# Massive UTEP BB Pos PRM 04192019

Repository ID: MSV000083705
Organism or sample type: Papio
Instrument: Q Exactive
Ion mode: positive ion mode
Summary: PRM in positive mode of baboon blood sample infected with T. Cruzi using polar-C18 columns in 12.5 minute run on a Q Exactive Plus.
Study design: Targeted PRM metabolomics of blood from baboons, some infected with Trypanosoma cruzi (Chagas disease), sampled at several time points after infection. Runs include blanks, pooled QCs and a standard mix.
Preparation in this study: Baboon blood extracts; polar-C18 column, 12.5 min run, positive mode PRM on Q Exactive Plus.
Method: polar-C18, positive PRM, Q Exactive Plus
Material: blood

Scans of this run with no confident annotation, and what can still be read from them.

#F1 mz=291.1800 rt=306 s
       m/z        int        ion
   55.0185         21   C3H3O+
   55.0551         21    C4H7+
   56.9655         28
   57.0342         24   C3H5O+
   67.0548         75    C5H7+
   69.0703         27    C5H9+
   79.0548         87    C6H7+
   81.0706         84    C6H9+
   89.0598         20  C4H9O2+
   91.0544         60    C7H7+
   93.0702         67 C7H9+ loss of C7H18O6
   95.0497         20 C6H7O+ loss of C8H20O5
   95.0859         24 C7H11+ loss of C7H16O6
  101.0603         18 C5H9O2+ loss of C9H18O4
  105.0701         62 C8H9+ loss of C6H18O6
  107.0495         28 C7H7O+ loss of C7H20O5
  107.0857         50 C8H11+ loss of C6H16O6
  109.0652         81 C7H9O+ loss of C7H18O5
  117.0700         24 C9H9+ loss of C5H18O6
  119.0859         28 C9H11+ loss of C5H16O6
  129.0701         25 C10H9+ loss of C4H18O6
  131.0853         53 C10H11+ loss of C4H16O6
  135.0802        100 C9H11O+ loss of C5H16O5
  143.0851         17 C11H11+ loss of C3H16O6
  145.1009         21 C11H13+ loss of C3H14O6
  149.0963         23 C10H13O+ loss of C4H14O5
  155.0699         22 C8H11O3+ loss of C6H16O3
  157.1015         20 C12H13+ loss of C2H14O6
  163.1334         16 C8H19O3+ loss of C6H8O3
  171.1166         19 C13H15+ loss of CH12O6
  173.0804         55 C8H13O4+ loss of C6H14O2
  176.1442         20
  177.1463         50
  217.1587         20
  265.1102         61
  273.1838         90
Annotation: Tentative composition C14H27O6+. Estimated probability 0.58.

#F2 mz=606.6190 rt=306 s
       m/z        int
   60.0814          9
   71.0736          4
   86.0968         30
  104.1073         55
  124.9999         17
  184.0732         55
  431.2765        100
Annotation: By mass alone: 104.1073 C5H14NO+, 86.0968 C5H12N+, 60.0814 C3H10N+. Possible markers: 104.1073 (choline).

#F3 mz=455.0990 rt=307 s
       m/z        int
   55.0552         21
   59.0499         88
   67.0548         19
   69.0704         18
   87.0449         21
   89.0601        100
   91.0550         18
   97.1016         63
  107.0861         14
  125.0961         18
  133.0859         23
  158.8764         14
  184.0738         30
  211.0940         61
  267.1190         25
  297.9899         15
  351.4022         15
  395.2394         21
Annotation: By mass alone: 107.0861 C8H11+, 97.1016 C7H13+, 91.0550 C7H7+, 89.0601 C4H9O2+, 87.0449 C4H7O2+, 69.0704 C5H9+, 67.0548 C5H7+, 59.0499 C3H7O+, 55.0552 C4H7+. Possible markers: 91.0550 (benzyl or tropylium), 89.0601 (polyethylene glycol unit).

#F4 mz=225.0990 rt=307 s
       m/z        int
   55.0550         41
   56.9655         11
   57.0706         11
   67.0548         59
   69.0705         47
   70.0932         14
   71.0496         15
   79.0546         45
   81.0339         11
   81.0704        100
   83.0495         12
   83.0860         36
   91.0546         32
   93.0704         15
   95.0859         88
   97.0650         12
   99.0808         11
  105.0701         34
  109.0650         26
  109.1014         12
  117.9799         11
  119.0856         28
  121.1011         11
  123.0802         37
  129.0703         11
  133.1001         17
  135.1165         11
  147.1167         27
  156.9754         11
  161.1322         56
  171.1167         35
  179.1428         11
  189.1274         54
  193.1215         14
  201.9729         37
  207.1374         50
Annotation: By mass alone: 129.0703 C10H9+, 109.1014 C8H13+, 105.0701 C8H9+, 95.0859 C7H11+, 93.0704 C7H9+, 91.0546 C7H7+, 83.0860 C6H11+, 81.0704 C6H9+, 79.0546 C6H7+, 69.0705 C5H9+, 67.0548 C5H7+, 57.0706 C4H9+, 55.0550 C4H7+. Possible markers: 91.0546 (benzyl or tropylium). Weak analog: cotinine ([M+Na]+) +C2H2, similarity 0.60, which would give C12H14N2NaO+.

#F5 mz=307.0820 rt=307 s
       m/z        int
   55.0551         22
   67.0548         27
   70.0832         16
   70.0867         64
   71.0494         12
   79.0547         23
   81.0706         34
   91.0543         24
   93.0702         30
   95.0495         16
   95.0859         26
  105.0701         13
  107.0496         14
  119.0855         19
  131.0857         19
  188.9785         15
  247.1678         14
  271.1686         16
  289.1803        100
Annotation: Tentative composition C16H11N4O3+. The call may need more than this one scan.

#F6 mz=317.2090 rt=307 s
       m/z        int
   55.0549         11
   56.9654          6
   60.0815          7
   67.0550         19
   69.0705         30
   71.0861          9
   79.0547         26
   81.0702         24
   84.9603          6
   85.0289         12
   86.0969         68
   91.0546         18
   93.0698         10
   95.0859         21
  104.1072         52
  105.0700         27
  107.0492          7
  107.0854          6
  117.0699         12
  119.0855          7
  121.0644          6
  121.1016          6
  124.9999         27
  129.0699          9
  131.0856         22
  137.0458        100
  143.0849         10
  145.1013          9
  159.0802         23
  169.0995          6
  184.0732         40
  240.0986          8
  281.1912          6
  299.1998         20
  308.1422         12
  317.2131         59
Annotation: Precursor loses H2O to 299.1998. By mass alone: 145.1013 C11H13+, 121.1016 C9H13+, 117.0699 C9H9+, 105.0700 C8H9+, 104.1072 C5H14NO+, 95.0859 C7H11+, 91.0546 C7H7+, 86.0969 C5H12N+, 85.0289 C4H5O2+, 81.0702 C6H9+, 79.0547 C6H7+, 71.0861 C5H11+, 69.0705 C5H9+, 67.0550 C5H7+, 60.0815 C3H10N+, 55.0549 C4H7+. Possible markers: 104.1072 (choline), 91.0546 (benzyl or tropylium).

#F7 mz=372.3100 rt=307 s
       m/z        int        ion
   55.0550          8    C4H7+
   67.0548         12    C5H7+
   69.0705          7    C5H9+
   79.0545          7    C6H7+
   81.0704         16    C6H9+
   91.0545          8    C7H7+
   93.0701          8    C7H9+
   95.0857         15   C7H11+
  105.0700         11    C8H9+
  107.0855         10   C8H11+
  119.0858         15   C9H11+
  121.1012          8   C9H13+
  131.0852          6  C10H11+
  133.1012         11  C10H13+
  137.0458          7
  145.1010         12  C11H13+
  147.1168          8  C11H15+
  157.1011          9  C12H13+
  159.1166         10  C12H15+
  199.1480          8 C15H19+ loss of C6H23NO4
  209.1325          6
  213.1637          8
  227.1790          6
  239.1791          9
  245.1527          6
  355.2627        100
Annotation: Composition C21H42NO4+; not identified further. This scan alone may not settle the call. Estimated probability 0.98.
Possible structures for C21H38O4 [M+NH4]+ (probability): Rioprostil, CCCCC(C)(O)CC=CC1C(O)CC(=O)C1CCCCCCCO, p=0.11; not listed, p=0.89

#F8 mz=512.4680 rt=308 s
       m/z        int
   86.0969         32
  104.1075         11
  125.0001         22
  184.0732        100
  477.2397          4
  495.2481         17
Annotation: By mass alone: 104.1075 C5H14NO+, 86.0969 C5H12N+.

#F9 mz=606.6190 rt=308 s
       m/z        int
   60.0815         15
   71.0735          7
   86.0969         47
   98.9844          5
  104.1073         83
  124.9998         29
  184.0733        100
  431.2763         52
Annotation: By mass alone: 104.1073 C5H14NO+, 86.0969 C5H12N+, 60.0815 C3H10N+. Possible markers: 104.1073 (choline).

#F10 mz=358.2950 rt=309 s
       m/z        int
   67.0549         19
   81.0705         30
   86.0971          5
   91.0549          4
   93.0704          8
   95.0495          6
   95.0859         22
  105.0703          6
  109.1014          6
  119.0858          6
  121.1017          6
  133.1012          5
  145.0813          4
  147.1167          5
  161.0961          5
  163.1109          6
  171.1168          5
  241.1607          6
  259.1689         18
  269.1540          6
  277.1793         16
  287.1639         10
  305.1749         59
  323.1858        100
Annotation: Tentative composition C20H40NO4+. This scan alone may not settle the call. Some main peaks are unassigned, so the spectrum may be mixed.

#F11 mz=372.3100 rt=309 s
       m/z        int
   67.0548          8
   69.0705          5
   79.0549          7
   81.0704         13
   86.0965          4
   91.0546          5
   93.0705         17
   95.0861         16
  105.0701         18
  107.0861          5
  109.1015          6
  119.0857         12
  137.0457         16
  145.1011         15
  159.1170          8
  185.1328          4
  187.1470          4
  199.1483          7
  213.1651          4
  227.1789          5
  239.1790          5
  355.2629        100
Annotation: Composition C21H42NO4+; not identified further. This scan alone may not settle the call.

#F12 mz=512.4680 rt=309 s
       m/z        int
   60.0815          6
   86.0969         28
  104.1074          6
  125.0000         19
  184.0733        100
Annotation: By mass alone: 104.1074 C5H14NO+, 86.0969 C5H12N+, 60.0815 C3H10N+.

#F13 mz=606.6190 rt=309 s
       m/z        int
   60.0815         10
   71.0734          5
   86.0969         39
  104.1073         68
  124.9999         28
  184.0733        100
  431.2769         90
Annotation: By mass alone: 104.1073 C5H14NO+, 86.0969 C5H12N+, 60.0815 C3H10N+. Possible markers: 104.1073 (choline).

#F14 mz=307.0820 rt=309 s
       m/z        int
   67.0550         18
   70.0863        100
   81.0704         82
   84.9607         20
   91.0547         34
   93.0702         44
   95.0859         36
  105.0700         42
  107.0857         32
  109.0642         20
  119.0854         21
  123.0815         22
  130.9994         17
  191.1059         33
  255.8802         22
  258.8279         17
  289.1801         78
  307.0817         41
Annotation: Tentative composition C16H11N4O3+. The call may need more than this one scan.

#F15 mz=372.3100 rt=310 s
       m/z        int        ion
   67.0548         20    C5H7+
   69.0706          7    C5H9+
   79.0548         29    C6H7+
   81.0704         31    C6H9+
   86.0971          7  C5H12N+
   91.0546         25    C7H7+
   93.0702         26    C7H9+
   95.0495          5   C6H7O+
   95.0861         28   C7H11+
  101.0601          7  C5H9O2+
  105.0703         10    C8H9+
  107.0496          6   C7H7O+
  107.0858         21   C8H11+
  109.1016         11   C8H13+
  119.0859          9   C9H11+
  121.1012         11   C9H13+
  129.0700          6   C10H9+
  131.0854          9  C10H11+
  133.0650          7   C9H9O+
  133.1014         11  C10H13+
  137.0459         11
  137.0960          6  C9H13O+
  143.0862          7  C11H11+
  145.1007          7  C11H13+
  147.1163          6  C11H15+
  152.1321          5
  171.1169          7  C13H15+
  173.1322          6 C13H17+ loss of C8H25NO4
  184.0726          6
  213.1640          5
  239.1806          6
  247.8989          5
  337.2489          8
  355.2633        100
Annotation: Tentative composition C21H42NO4+. Estimated probability 0.86.

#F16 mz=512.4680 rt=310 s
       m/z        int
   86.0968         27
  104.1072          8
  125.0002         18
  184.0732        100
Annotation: By mass alone: 104.1072 C5H14NO+, 86.0968 C5H12N+.
